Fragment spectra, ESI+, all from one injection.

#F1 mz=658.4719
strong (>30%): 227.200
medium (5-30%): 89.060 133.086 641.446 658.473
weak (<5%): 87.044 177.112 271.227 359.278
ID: Fragments with one fitting formula: 133.086 C6H13O3+, 89.060 C4H9O2+. Formula: undetermined. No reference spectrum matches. RT 7.2 min.

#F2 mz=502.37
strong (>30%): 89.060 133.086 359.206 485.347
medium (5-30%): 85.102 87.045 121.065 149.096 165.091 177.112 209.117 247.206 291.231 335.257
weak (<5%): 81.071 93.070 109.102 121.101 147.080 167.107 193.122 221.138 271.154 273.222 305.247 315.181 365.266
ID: Fragments with one fitting formula: 149.096 C10H13O+, 133.086 C6H13O3+, 121.065 C8H9O+, 89.060 C4H9O2+, 87.045 C4H7O2+, 85.102 C6H13+. Formula: undetermined. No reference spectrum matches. RT 7.3 min.

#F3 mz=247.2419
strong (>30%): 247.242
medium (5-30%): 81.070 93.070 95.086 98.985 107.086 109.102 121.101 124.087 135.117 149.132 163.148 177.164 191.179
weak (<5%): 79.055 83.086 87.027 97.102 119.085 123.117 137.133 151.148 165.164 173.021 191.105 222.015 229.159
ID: Fragments with one fitting formula: 165.164 C12H21+, 163.148 C12H19+, 151.148 C11H19+, 149.132 C11H17+, 137.133 C10H17+, 135.117 C10H15+, 123.117 C9H15+, 121.101 C9H13+, 109.102 C8H13+, 107.086 C8H11+, 97.102 C7H13+, 95.086 C7H11+, 93.070 C7H9+, 83.086 C6H11+, 81.070 C6H9+. Formula: undetermined. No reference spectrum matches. RT 7.3 min.

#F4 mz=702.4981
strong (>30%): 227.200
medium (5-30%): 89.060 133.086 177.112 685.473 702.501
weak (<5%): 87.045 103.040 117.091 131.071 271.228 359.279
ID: Fragments with one fitting formula: 133.086 C6H13O3+, 89.060 C4H9O2+. Formula: undetermined. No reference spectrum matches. RT 7.4 min.

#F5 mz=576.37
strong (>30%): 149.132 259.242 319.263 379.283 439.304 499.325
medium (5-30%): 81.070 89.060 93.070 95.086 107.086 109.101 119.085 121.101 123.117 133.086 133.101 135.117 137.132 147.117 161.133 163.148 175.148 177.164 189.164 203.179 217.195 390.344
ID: Fragments with one fitting formula: 163.148 C12H19+, 161.133 C12H17+, 149.132 C11H17+, 147.117 C11H15+, 137.132 C10H17+, 135.117 C10H15+, 133.101 C10H13+, 133.086 C6H13O3+, 123.117 C9H15+, 121.101 C9H13+, 119.085 C9H11+, 109.101 C8H13+, 107.086 C8H11+, 95.086 C7H11+, 93.070 C7H9+, 89.060 C4H9O2+, 81.070 C6H9+. Formula: undetermined. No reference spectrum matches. RT 7.4 min.

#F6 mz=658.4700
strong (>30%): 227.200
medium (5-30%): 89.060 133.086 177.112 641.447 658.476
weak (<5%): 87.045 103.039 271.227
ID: Fragments with one fitting formula: 133.086 C6H13O3+, 89.060 C4H9O2+. Formula: undetermined. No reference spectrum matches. RT 7.4 min.

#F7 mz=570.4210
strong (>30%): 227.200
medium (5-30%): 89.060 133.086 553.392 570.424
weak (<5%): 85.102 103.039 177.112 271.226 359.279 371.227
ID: Fragments with one fitting formula: 133.086 C6H13O3+, 89.060 C4H9O2+. Formula: undetermined. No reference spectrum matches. RT 7.5 min.

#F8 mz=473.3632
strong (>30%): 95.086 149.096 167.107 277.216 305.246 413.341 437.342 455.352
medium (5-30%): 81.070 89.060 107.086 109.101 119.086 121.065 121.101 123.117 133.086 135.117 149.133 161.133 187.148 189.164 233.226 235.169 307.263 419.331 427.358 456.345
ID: Fragments with one fitting formula: 161.133 C12H17+, 149.133 C11H17+, 149.096 C10H13O+, 135.117 C10H15+, 133.086 C6H13O3+, 123.117 C9H15+, 121.101 C9H13+, 121.065 C8H9O+, 119.086 C9H11+, 109.101 C8H13+, 107.086 C8H11+, 95.086 C7H11+, 89.060 C4H9O2+, 81.070 C6H9+. Formula: undetermined. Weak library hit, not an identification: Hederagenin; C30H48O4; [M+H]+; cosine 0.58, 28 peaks. RT 7.5 min.

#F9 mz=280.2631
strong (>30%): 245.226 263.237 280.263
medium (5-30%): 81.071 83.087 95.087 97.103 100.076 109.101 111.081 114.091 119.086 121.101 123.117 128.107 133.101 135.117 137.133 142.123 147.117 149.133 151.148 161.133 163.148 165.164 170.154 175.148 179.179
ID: Fragments with one fitting formula: 165.164 C12H21+, 163.148 C12H19+, 151.148 C11H19+, 149.133 C11H17+, 142.123 C8H16NO+, 137.133 C10H17+, 135.117 C10H15+, 128.107 C7H14NO+, 123.117 C9H15+, 121.101 C9H13+, 114.091 C6H12NO+, 111.081 C7H11O+, 109.101 C8H13+, 100.076 C5H10NO+. Formula: undetermined. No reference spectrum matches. RT 7.5 min.

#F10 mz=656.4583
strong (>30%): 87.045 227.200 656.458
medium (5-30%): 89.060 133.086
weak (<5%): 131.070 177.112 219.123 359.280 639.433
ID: Fragments with one fitting formula: 133.086 C6H13O3+, 89.060 C4H9O2+, 87.045 C4H7O2+. Formula: undetermined. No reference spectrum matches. RT 7.5 min.

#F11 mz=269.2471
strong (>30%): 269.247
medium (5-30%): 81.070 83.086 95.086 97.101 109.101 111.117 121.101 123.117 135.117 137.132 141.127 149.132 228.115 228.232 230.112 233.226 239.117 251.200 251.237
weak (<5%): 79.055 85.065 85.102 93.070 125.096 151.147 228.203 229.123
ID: Fragments with one fitting formula: 141.127 C9H17O+, 137.132 C10H17+, 125.096 C8H13O+, 123.117 C9H15+, 111.117 C8H15+, 109.101 C8H13+, 97.101 C7H13+, 95.086 C7H11+, 85.102 C6H13+, 85.065 C5H9O+, 83.086 C6H11+, 81.070 C6H9+. Formula: undetermined. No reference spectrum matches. RT 7.6 min.

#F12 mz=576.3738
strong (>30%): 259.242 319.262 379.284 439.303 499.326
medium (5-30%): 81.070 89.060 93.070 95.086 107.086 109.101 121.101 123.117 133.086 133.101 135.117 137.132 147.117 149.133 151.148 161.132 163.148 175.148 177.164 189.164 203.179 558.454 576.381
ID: Fragments with one fitting formula: 163.148 C12H19+, 161.132 C12H17+, 151.148 C11H19+, 149.133 C11H17+, 147.117 C11H15+, 137.132 C10H17+, 135.117 C10H15+, 133.101 C10H13+, 133.086 C6H13O3+, 123.117 C9H15+, 121.101 C9H13+, 109.101 C8H13+, 107.086 C8H11+, 95.086 C7H11+, 93.070 C7H9+, 89.060 C4H9O2+, 81.070 C6H9+. Formula: undetermined. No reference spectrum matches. RT 7.6 min.

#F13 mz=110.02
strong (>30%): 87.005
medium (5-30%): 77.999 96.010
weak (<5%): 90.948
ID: Likely magnesium adduct ion: MgC2H4N3O+. (p = 0.92). RT 7.6 min.

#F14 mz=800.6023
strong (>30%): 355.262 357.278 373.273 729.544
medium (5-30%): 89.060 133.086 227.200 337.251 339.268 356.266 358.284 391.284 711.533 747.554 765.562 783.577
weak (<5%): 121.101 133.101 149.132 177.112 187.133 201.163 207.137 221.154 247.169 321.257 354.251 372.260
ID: Fragments with one fitting formula: 133.086 C6H13O3+, 89.060 C4H9O2+. Formula: undetermined. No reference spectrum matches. RT 7.6 min.

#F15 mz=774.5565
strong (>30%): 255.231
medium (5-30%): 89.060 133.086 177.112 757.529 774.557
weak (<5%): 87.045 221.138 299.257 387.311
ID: Fragments with one fitting formula: 133.086 C6H13O3+, 89.060 C4H9O2+. Formula: undetermined. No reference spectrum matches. RT 7.6 min.

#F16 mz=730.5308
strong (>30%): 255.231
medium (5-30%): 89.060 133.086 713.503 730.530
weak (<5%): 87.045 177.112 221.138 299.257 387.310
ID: Fragments with one fitting formula: 133.086 C6H13O3+, 89.060 C4H9O2+. Formula: undetermined. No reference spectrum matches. RT 7.7 min.

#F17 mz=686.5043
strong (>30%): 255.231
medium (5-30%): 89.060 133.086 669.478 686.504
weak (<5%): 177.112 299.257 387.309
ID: Fragments with one fitting formula: 133.086 C6H13O3+, 89.060 C4H9O2+. Formula: undetermined. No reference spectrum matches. RT 7.7 min.

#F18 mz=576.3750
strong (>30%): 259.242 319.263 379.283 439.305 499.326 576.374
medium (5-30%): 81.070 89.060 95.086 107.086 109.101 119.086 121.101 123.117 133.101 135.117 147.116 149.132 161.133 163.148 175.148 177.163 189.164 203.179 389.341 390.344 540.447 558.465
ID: Fragments with one fitting formula: 163.148 C12H19+, 161.133 C12H17+, 149.132 C11H17+, 147.116 C11H15+, 135.117 C10H15+, 133.101 C10H13+, 123.117 C9H15+, 121.101 C9H13+, 119.086 C9H11+, 109.101 C8H13+, 107.086 C8H11+, 95.086 C7H11+, 89.060 C4H9O2+, 81.070 C6H9+. Formula: undetermined. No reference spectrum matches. RT 7.7 min.

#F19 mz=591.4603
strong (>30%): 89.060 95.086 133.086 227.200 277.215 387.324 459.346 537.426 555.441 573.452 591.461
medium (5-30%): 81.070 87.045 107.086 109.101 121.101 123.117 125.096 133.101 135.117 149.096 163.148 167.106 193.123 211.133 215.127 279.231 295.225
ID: Fragments with one fitting formula: 163.148 C12H19+, 149.096 C10H13O+, 135.117 C10H15+, 133.101 C10H13+, 133.086 C6H13O3+, 125.096 C8H13O+, 123.117 C9H15+, 121.101 C9H13+, 109.101 C8H13+, 107.086 C8H11+, 95.086 C7H11+, 89.060 C4H9O2+, 87.045 C4H7O2+, 81.070 C6H9+. Formula: undetermined. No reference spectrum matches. RT 7.7 min.

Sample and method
Source: Homo sapiens
Acquired on: Q Exactive
Method: Q Exactive
Material: feces
Title: AMG SeedGrant
